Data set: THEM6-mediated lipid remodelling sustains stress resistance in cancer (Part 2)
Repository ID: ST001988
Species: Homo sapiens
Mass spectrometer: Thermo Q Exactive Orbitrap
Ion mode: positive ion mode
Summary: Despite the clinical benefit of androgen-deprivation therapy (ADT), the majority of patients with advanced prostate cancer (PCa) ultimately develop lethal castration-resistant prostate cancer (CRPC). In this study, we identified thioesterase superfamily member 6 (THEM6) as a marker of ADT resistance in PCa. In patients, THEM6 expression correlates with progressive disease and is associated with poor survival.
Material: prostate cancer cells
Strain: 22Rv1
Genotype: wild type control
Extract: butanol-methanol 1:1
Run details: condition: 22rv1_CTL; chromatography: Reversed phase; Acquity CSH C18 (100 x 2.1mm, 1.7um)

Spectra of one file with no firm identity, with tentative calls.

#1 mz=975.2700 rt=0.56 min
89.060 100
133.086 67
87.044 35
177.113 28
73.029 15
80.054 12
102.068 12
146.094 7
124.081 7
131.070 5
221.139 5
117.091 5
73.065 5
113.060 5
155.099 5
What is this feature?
Low-mass fragments fit 133.086 C6H13O3+, 131.070 C6H11O3+, 89.060 C4H9O2+, 87.044 C4H7O2+, 73.029 C3H5O2+. Often a marker: 133.086 (polyethylene glycol unit), 89.060 (polyethylene glycol unit); isomers are possible. No formula scored well. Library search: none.

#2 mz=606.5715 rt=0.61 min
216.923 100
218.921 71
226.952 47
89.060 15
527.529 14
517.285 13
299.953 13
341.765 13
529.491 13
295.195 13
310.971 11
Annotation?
Likely inorganic or metal-containing ion. Estimated probability 0.65.

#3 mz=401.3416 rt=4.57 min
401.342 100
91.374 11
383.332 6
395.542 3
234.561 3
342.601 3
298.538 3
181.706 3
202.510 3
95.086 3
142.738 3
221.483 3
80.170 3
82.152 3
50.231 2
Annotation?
Composition C27H45O2+; not identified further. This scan alone may not settle the call.
